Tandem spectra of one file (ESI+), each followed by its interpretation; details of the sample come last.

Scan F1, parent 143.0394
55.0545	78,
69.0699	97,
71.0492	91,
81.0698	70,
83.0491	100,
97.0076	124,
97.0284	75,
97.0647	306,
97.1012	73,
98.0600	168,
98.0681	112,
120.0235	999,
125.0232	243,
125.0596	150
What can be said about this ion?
By mass alone: 98.0600 C5H8NO+, 97.0647 C6H9O+, 83.0491 C5H7O+, 81.0698 C6H9+, 71.0492 C4H7O+, 69.0699 C5H9+. Observed at 0.6 min.

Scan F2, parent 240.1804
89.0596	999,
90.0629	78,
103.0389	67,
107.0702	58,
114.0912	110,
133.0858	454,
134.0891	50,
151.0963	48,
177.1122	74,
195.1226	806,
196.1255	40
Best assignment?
Likely 3,6,9,12-Tetraoxatetradecan-1-ol, CCOCCOCCOCCOCCO (C10H22O5, [M+NH4]+). Likely class: Organooxygen compounds. Observed at 0.6 min.
Possible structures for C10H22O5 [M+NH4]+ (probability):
3,6,9,12-Tetraoxatetradecan-1-ol, CCOCCOCCOCCOCCO (72%)
something else (28%)
Annotated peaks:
89.0596: C4H9O2+ loss of C6H17NO3
103.0389: C4H7O3+ loss of C6H19NO2
107.0702: C4H11O3+ loss of C6H15NO2
151.0963: C6H15O4+ loss of C4H11NO
177.1122: C8H17O4+ loss of C2H9NO
195.1226: C8H19O5+ loss of C2H7N

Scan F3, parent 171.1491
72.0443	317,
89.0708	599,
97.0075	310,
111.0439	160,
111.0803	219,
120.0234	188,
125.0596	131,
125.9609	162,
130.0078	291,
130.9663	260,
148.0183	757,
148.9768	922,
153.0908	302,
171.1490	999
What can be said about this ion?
Composition C9H19N2O+; not identified further. This scan alone may not settle the call. Some main peaks are unassigned, so the spectrum may be mixed. Observed at 0.6 min.

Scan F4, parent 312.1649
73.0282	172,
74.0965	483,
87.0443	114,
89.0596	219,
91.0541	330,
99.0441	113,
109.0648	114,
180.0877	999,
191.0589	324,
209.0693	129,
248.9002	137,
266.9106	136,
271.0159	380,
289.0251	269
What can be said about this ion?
Tentative composition C12H26NO8+. This scan alone may not settle the call. Observed at 0.7 min.

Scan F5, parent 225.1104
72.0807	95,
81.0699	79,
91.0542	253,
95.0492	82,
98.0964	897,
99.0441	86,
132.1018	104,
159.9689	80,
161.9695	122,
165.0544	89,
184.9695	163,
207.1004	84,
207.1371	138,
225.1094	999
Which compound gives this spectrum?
Tentative composition C10H18NaO4+. This scan alone may not settle the call. Observed at 0.7 min.

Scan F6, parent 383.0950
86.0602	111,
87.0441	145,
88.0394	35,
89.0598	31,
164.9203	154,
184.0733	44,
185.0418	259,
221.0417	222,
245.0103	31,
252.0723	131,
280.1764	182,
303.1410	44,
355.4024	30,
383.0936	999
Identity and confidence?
Ion C15H20NaO10+, likely [M+Na]+ of C15H20O10; structure open. This scan alone may not settle the call. Observed at 0.7 min.
Possible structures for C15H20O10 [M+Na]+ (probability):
Benzoic acid + 1O, 2MeO, O-Hex, COc1cc(C(=O)OC2OC(CO)C(O)C(O)C2O)cc(OC)c1O (10%)
Glucosyringic acid, COc1cc(C(=O)O)cc(OC)c1OC1OC(CO)C(O)C(O)C1O (8%)
COc1cc(C(=O)OC2OC(CO)C(O)C(O)C2O)cc(O)c1OC (3%)
something else (79%)
Annotated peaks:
87.0441: C4H7O2+
89.0598: C4H9O2+
184.0733: C9H12O4+•
185.0418: C6H10NaO5+ loss of C9H10O5
221.0417: C9H10NaO5+ loss of C6H10O5
383.0936: C15H20NaO10+ (precursor)

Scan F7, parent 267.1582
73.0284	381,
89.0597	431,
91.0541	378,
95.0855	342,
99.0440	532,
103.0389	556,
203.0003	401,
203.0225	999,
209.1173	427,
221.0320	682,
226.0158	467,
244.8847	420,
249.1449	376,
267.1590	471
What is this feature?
Ion C15H23O4+, likely [M+H]+ of C15H22O4; structure open. This scan alone may not settle the call. Observed at 0.7 min.
Annotated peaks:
73.0284: C3H5O2+ loss of C12H18O2
91.0541: C7H7+ loss of C8H16O4
95.0855: C7H11+ loss of C8H12O4
99.0440: C5H7O2+ loss of C10H16O2
103.0389: C4H7O3+ loss of C11H16O
209.1173: C12H17O3+ loss of C3H6O
267.1590: C15H23O4+ (precursor)

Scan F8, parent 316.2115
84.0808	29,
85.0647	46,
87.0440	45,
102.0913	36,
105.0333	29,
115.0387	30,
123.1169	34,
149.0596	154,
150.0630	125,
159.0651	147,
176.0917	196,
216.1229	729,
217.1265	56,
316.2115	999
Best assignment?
Tentative composition C16H30NO5+. Observed at 0.7 min.
Possible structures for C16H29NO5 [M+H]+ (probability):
COC(=O)CCC(=O)OCCN1C(C)(C)CC(O)CC1(C)C (42%)
something else (58%)
Annotated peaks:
85.0647: C5H9O+
87.0440: C4H7O2+
102.0913: C5H12NO+
115.0387: C5H7O3+
123.1169: C9H15+ loss of C7H15NO5
149.0596: C9H9O2+ loss of C7H21NO3
159.0651: C7H11O4+ loss of C9H19NO
176.0917: C7H14NO4+ loss of C9H16O
216.1229: C10H18NO4+ loss of C6H12O
316.2115: C16H30NO5+ (precursor)

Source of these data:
Source given for the study: built environment
Mass spectrometer: Q Exactive
Surface location: floor_lab
Extract: 50% ethanol
Setting: research building
Method: C18 positive ESI Q Exactive Plus
Material: cloth surface swab
Data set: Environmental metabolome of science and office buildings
